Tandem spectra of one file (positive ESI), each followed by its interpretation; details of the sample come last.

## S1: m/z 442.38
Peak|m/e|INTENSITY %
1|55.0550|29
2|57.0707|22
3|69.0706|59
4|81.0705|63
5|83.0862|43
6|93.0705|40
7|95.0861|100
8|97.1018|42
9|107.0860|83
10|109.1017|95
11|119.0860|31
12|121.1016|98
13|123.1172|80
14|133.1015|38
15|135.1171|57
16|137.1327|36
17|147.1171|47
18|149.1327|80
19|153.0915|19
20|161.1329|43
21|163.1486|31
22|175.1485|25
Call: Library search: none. Formula: undetermined. Low-mass fragments fit 163.1486 C12H19+, 161.1329 C12H17+, 153.0915 C9H13O2+, 149.1327 C11H17+, 137.1327 C10H17+, 123.1172 C9H15+, 119.0860 C9H11+, 109.1017 C8H13+, 107.0860 C8H11+, 97.1018 C7H13+, 95.0861 C7H11+, 93.0705 C7H9+, 83.0862 C6H11+, 81.0705 C6H9+. Eluted at 8.5 min.

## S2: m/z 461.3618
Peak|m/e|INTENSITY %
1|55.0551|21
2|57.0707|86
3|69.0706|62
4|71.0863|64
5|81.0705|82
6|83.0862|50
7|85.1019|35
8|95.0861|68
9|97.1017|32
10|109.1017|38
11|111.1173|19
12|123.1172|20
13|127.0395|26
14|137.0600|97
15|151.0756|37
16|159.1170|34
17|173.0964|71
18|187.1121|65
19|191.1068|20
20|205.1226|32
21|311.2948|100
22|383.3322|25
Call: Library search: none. Formula: undetermined. Low-mass fragments fit 159.1170 C12H15+, 127.0395 C6H7O3+, 123.1172 C9H15+, 111.1173 C8H15+, 109.1017 C8H13+, 97.1017 C7H13+, 95.0861 C7H11+, 85.1019 C6H13+, 83.0862 C6H11+, 81.0705 C6H9+, 71.0863 C5H11+, 69.0706 C5H9+. Eluted at 8.5 min.

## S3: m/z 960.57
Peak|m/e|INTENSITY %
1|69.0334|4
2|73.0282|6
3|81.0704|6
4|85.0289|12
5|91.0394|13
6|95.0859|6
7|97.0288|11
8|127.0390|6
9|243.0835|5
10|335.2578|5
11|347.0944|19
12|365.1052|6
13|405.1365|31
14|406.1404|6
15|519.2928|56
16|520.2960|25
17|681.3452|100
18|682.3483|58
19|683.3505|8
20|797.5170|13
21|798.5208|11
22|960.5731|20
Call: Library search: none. Formula: undetermined. Low-mass fragments fit 127.0390 C6H7O3+, 97.0288 C5H5O2+, 95.0859 C7H11+, 91.0394 C3H7O3+, 85.0289 C4H5O2+, 81.0704 C6H9+, 73.0282 C3H5O2+. Eluted at 8.4 min.

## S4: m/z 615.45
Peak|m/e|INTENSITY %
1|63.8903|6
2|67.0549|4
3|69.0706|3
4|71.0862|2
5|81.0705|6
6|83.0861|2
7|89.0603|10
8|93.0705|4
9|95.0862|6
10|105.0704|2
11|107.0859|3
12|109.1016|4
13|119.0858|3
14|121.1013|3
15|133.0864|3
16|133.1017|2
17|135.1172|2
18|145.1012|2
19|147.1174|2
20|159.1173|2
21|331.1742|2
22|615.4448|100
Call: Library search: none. Formula: undetermined. Low-mass fragments fit 159.1173 C12H15+, 145.1012 C11H13+, 119.0858 C9H11+, 109.1016 C8H13+, 107.0859 C8H11+, 105.0704 C8H9+, 95.0862 C7H11+, 93.0705 C7H9+, 89.0603 C4H9O2+, 83.0861 C6H11+, 81.0705 C6H9+, 71.0862 C5H11+, 67.0549 C5H7+. Commonly read as 89.0603 (polyethylene glycol unit), though other structures fit. Eluted at 8.5 min.

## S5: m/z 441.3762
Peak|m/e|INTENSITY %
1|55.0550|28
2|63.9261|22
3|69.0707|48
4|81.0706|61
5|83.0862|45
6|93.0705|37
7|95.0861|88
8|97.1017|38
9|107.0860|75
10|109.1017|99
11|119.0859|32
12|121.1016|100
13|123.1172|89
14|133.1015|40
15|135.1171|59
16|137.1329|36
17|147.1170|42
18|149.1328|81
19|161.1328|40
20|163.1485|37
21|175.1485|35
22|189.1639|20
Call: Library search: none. Formula: undetermined. Low-mass fragments fit 163.1485 C12H19+, 161.1328 C12H17+, 149.1328 C11H17+, 137.1329 C10H17+, 123.1172 C9H15+, 119.0859 C9H11+, 109.1017 C8H13+, 107.0860 C8H11+, 97.1017 C7H13+, 95.0861 C7H11+, 93.0705 C7H9+, 83.0862 C6H11+, 81.0706 C6H9+. Eluted at 8.5 min.

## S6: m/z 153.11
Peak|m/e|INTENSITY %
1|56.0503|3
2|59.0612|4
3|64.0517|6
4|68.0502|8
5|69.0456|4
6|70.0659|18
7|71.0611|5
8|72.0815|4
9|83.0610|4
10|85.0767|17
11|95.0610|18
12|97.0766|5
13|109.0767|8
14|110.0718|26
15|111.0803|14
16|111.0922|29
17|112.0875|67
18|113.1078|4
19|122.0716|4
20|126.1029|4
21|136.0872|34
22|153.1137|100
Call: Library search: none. Formula: undetermined. Low-mass fragments fit 85.0767 C4H9N2+, 72.0815 C4H10N+, 71.0611 C3H7N2+, 70.0659 C4H8N+. Commonly read as 70.0659 (proline immonium), though other structures fit. Eluted at 8.5 min.

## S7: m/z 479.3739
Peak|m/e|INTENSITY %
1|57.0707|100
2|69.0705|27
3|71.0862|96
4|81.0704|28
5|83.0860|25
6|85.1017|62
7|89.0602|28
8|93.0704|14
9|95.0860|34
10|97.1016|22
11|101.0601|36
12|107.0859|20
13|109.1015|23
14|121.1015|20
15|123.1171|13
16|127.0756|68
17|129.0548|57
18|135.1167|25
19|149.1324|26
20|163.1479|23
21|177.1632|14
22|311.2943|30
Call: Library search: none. Formula: undetermined. Low-mass fragments fit 163.1479 C12H19+, 149.1324 C11H17+, 129.0548 C6H9O3+, 127.0756 C7H11O2+, 123.1171 C9H15+, 109.1015 C8H13+, 107.0859 C8H11+, 101.0601 C5H9O2+, 97.1016 C7H13+, 95.0860 C7H11+, 93.0704 C7H9+, 89.0602 C4H9O2+, 85.1017 C6H13+, 83.0860 C6H11+, 81.0704 C6H9+, 71.0862 C5H11+, 69.0705 C5H9+. Commonly read as 89.0602 (polyethylene glycol unit), though other structures fit. Eluted at 8.5 min.

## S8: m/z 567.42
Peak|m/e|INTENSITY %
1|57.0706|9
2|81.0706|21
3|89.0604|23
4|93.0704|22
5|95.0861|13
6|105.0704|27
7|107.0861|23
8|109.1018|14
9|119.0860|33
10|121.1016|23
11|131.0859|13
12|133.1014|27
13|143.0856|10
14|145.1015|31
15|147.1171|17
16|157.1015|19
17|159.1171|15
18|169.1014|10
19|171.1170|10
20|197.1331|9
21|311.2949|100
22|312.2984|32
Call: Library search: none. Formula: undetermined. Low-mass fragments fit 171.1170 C13H15+, 169.1014 C13H13+, 159.1171 C12H15+, 157.1015 C12H13+, 145.1015 C11H13+, 143.0856 C11H11+, 131.0859 C10H11+, 119.0860 C9H11+, 109.1018 C8H13+, 107.0861 C8H11+, 105.0704 C8H9+, 95.0861 C7H11+, 93.0704 C7H9+, 89.0604 C4H9O2+, 81.0706 C6H9+. Commonly read as 89.0604 (polyethylene glycol unit), though other structures fit. Eluted at 8.4 min.

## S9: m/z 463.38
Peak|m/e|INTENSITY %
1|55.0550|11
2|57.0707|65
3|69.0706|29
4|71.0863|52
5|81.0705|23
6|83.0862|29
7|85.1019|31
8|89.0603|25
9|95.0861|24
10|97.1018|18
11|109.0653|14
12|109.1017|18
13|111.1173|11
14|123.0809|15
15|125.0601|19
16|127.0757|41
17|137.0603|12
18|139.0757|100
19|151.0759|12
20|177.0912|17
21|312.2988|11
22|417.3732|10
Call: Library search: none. Formula: undetermined. Low-mass fragments fit 151.0759 C9H11O2+, 137.0603 C8H9O2+, 127.0757 C7H11O2+, 125.0601 C7H9O2+, 123.0809 C8H11O+, 111.1173 C8H15+, 109.1017 C8H13+, 109.0653 C7H9O+, 97.1018 C7H13+, 95.0861 C7H11+, 89.0603 C4H9O2+, 85.1019 C6H13+, 83.0862 C6H11+, 81.0705 C6H9+, 69.0706 C5H9+. Commonly read as 89.0603 (polyethylene glycol unit), though other structures fit. Eluted at 8.5 min.

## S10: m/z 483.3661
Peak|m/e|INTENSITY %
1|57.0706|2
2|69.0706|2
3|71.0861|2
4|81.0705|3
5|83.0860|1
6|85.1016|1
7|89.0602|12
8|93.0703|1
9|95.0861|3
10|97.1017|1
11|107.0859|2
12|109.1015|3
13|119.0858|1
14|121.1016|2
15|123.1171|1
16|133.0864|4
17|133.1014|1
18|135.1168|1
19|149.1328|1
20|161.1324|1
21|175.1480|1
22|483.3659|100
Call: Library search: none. Formula: undetermined. Low-mass fragments fit 161.1324 C12H17+, 149.1328 C11H17+, 123.1171 C9H15+, 119.0858 C9H11+, 109.1015 C8H13+, 107.0859 C8H11+, 97.1017 C7H13+, 95.0861 C7H11+, 93.0703 C7H9+, 89.0602 C4H9O2+, 85.1016 C6H13+, 83.0860 C6H11+, 81.0705 C6H9+, 71.0861 C5H11+, 57.0706 C4H9+. Commonly read as 89.0602 (polyethylene glycol unit), though other structures fit. Eluted at 8.5 min.

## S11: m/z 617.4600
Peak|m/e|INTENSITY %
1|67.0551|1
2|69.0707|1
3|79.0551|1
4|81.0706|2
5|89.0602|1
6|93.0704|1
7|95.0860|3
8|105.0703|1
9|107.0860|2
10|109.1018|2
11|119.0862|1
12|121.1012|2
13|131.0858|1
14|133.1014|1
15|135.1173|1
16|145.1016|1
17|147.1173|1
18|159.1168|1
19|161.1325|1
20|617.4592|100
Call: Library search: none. Formula: undetermined. Low-mass fragments fit 161.1325 C12H17+, 159.1168 C12H15+, 145.1016 C11H13+, 131.0858 C10H11+, 119.0862 C9H11+, 109.1018 C8H13+, 107.0860 C8H11+, 105.0703 C8H9+, 95.0860 C7H11+, 93.0704 C7H9+, 89.0602 C4H9O2+, 81.0706 C6H9+. Commonly read as 89.0602 (polyethylene glycol unit), though other structures fit. Eluted at 8.4 min.

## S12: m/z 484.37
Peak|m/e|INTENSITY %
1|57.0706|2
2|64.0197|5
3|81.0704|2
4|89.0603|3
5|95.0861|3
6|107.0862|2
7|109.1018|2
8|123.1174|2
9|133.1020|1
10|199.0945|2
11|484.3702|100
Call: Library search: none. Formula: undetermined. Low-mass fragments fit 123.1174 C9H15+, 109.1018 C8H13+, 107.0862 C8H11+, 95.0861 C7H11+, 89.0603 C4H9O2+, 81.0704 C6H9+. Commonly read as 89.0603 (polyethylene glycol unit), though other structures fit. Eluted at 8.4 min.

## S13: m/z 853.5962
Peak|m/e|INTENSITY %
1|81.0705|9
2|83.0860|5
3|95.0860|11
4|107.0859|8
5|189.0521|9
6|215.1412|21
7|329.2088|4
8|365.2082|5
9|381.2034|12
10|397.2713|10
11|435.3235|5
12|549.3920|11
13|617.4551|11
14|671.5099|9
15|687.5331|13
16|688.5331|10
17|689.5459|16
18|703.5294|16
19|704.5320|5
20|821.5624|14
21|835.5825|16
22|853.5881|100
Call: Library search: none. Formula: undetermined. Low-mass fragments fit 107.0859 C8H11+, 95.0860 C7H11+, 83.0860 C6H11+, 81.0705 C6H9+. Eluted at 8.4 min.

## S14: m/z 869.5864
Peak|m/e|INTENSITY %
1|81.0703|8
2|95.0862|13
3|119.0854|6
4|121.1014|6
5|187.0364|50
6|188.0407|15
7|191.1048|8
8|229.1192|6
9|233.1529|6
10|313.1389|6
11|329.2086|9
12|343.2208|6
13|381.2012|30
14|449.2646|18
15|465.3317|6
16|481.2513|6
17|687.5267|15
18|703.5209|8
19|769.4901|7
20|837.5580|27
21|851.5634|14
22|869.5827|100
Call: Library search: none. Formula: undetermined. Low-mass fragments fit 119.0854 C9H11+, 95.0862 C7H11+, 81.0703 C6H9+. Eluted at 8.4 min.

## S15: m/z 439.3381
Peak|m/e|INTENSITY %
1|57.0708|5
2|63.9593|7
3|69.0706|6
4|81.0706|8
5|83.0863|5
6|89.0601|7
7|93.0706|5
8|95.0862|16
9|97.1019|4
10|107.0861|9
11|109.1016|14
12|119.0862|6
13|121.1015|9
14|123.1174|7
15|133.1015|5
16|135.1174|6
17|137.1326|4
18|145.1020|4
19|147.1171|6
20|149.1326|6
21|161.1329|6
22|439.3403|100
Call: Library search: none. Formula: undetermined. Low-mass fragments fit 161.1329 C12H17+, 149.1326 C11H17+, 145.1020 C11H13+, 137.1326 C10H17+, 123.1174 C9H15+, 119.0862 C9H11+, 109.1016 C8H13+, 107.0861 C8H11+, 97.1019 C7H13+, 95.0862 C7H11+, 93.0706 C7H9+, 89.0601 C4H9O2+, 83.0863 C6H11+, 81.0706 C6H9+, 69.0706 C5H9+. Commonly read as 89.0601 (polyethylene glycol unit), though other structures fit. Eluted at 8.4 min.

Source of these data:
Organism: Euphorbiaceae
Acquired on: Q-Exactive Plus
Study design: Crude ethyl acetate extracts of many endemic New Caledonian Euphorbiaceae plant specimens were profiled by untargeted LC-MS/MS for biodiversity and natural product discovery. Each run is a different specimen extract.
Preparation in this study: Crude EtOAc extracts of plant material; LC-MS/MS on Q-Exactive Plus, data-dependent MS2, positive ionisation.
Method: Q-Exactive Plus, ddMS2, positive mode
Extract: ethyl acetate
Setting: New Caledonia
Material: plant crude extract
Title: New Caledonian Euphorbiaceae part2
MassIVE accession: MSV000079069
